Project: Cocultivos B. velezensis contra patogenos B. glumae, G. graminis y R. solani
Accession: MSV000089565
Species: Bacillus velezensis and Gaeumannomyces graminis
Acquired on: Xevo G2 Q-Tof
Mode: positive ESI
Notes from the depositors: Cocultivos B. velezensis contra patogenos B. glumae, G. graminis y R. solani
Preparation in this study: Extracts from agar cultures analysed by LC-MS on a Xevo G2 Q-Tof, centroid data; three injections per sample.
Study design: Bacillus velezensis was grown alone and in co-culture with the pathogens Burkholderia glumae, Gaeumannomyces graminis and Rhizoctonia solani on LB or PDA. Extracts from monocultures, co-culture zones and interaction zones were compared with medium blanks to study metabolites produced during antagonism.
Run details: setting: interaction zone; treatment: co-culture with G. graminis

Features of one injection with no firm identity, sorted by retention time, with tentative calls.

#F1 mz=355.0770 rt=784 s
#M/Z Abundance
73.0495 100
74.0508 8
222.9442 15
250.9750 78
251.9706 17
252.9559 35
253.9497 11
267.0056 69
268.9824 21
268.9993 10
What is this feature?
Reads as inorganic or metal-containing ion. (p = 0.80)

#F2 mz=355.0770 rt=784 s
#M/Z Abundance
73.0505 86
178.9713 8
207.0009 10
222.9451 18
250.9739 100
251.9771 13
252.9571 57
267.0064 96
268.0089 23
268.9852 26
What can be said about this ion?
Reads as inorganic or metal-containing ion. (p = 0.80)

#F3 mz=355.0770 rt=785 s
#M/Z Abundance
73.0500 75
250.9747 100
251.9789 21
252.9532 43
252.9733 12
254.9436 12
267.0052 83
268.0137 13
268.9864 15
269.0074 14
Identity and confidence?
Reads as inorganic or metal-containing ion. (p = 0.80)

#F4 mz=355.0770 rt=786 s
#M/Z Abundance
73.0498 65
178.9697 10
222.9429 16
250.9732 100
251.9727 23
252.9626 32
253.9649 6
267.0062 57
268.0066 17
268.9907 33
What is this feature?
Reads as inorganic or metal-containing ion. (p = 0.80)

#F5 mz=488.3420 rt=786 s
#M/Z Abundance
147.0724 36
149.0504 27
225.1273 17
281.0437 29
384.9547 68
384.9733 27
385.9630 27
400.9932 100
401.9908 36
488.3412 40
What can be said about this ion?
Not annotated.

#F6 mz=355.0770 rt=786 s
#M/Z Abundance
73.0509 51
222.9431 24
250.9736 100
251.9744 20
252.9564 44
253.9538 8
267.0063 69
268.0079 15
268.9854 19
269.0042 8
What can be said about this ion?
Reads as inorganic or metal-containing ion. (p = 0.80)

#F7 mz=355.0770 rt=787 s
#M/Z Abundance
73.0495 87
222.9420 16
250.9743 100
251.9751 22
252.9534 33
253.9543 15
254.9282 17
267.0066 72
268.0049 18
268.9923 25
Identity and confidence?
Reads as inorganic or metal-containing ion. (p = 0.80)

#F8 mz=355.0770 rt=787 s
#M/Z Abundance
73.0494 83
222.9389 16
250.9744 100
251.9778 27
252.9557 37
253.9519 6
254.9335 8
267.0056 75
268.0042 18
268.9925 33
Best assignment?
Reads as inorganic or metal-containing ion. (p = 0.80)

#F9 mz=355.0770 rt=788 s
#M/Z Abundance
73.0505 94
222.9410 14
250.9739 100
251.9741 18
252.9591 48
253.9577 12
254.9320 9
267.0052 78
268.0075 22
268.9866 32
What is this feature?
Reads as inorganic or metal-containing ion. (p = 0.80)

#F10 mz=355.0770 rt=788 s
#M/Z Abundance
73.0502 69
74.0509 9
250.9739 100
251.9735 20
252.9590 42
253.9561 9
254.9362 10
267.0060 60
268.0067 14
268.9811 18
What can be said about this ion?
Reads as inorganic or metal-containing ion. (p = 0.80)

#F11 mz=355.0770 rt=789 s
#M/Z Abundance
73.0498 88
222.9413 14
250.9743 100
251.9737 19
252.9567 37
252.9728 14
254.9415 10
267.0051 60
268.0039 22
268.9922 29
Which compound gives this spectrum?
Reads as inorganic or metal-containing ion. (p = 0.80)

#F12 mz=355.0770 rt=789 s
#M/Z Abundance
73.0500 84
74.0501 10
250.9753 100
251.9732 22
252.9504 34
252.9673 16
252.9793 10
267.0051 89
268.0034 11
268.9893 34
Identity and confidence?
Reads as inorganic or metal-containing ion. (p = 0.80)

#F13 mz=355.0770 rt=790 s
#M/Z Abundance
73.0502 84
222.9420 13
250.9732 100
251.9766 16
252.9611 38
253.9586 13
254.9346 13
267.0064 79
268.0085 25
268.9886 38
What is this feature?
Reads as inorganic or metal-containing ion. (p = 0.80)

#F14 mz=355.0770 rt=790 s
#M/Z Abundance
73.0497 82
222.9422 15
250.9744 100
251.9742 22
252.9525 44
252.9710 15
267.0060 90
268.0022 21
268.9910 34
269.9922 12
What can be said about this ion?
Reads as inorganic or metal-containing ion. (p = 0.80)

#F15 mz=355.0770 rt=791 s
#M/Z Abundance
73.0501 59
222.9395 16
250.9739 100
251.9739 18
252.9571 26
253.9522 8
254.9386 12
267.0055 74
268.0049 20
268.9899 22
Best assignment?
Reads as inorganic or metal-containing ion. (p = 0.80)

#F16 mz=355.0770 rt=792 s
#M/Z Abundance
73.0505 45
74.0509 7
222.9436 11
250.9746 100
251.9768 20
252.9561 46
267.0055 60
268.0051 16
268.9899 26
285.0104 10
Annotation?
Reads as inorganic or metal-containing ion. (p = 0.80)

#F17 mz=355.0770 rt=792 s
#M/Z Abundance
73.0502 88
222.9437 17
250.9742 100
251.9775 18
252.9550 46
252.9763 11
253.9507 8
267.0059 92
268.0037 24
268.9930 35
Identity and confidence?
Reads as inorganic or metal-containing ion. (p = 0.80)

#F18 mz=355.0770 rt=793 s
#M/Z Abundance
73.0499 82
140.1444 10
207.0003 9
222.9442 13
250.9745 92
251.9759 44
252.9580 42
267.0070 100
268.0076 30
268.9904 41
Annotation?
Reads as inorganic or metal-containing ion. (p = 0.80)

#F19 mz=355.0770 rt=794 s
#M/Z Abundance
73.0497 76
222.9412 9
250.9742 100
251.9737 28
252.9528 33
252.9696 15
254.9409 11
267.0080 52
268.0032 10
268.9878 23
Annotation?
Reads as inorganic or metal-containing ion. (p = 0.80)

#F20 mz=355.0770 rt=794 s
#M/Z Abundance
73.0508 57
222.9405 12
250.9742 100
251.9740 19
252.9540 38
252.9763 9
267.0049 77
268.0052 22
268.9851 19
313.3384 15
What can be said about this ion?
Reads as inorganic or metal-containing ion. (p = 0.80)

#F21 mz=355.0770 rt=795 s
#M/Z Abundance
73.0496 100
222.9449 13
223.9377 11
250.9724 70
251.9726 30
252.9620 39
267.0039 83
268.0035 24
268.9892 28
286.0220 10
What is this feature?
Reads as inorganic or metal-containing ion. (p = 0.80)

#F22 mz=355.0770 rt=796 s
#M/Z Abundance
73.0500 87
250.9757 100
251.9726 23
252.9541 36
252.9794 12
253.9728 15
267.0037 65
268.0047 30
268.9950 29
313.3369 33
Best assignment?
Reads as inorganic or metal-containing ion. A better scan would help confirm this. (p = 0.78)

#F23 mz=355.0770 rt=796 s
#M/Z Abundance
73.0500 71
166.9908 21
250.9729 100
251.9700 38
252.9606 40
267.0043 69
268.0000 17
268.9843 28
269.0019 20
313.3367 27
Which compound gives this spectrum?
Reads as inorganic or metal-containing ion. (p = 0.80)

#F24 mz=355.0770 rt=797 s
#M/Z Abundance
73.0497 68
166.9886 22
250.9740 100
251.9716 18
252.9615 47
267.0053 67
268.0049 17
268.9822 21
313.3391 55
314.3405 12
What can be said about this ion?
Reads as inorganic or metal-containing ion. (p = 0.80)

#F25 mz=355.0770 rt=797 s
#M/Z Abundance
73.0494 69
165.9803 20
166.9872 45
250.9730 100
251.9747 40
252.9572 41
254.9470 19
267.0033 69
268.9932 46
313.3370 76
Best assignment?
Reads as inorganic or metal-containing ion. (p = 0.80)

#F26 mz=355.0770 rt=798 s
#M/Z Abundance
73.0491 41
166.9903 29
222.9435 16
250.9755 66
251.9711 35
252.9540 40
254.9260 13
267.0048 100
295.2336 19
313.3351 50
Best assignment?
Reads as inorganic or metal-containing ion. A better scan would help confirm this. (p = 0.78)

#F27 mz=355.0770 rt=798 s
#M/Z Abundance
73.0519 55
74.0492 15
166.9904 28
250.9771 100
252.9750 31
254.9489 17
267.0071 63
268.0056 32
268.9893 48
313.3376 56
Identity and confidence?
Reads as inorganic or metal-containing ion. A better scan would help confirm this. (p = 0.78)

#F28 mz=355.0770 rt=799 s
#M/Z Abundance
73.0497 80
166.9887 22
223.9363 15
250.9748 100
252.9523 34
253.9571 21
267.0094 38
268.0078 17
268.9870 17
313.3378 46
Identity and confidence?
Reads as inorganic or metal-containing ion. A better scan would help confirm this. (p = 0.78)

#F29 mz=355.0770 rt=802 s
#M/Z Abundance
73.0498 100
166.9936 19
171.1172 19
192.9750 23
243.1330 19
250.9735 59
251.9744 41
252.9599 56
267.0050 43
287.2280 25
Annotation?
Reads as inorganic or metal-containing ion. A better scan would help confirm this. (p = 0.78)

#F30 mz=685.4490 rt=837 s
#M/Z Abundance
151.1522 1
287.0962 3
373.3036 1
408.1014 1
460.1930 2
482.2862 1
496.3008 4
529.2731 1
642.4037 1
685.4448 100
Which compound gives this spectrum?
No confident match or formula.

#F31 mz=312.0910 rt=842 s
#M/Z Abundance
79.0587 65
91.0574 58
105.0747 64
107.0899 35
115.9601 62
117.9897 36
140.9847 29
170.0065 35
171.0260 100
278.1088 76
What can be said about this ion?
No annotation.

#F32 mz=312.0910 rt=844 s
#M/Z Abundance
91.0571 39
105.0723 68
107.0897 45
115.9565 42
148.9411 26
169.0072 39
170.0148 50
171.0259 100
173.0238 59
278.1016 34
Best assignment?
Precursor loses H2S to 278.1016.

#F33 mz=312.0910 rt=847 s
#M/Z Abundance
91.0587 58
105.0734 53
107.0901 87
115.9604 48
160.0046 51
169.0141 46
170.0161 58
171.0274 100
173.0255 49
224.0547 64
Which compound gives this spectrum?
Not annotated.

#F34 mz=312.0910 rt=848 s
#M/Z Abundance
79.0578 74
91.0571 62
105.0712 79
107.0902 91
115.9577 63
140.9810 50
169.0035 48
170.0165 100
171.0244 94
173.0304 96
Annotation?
Small ions: 105.0712 C8H9+.
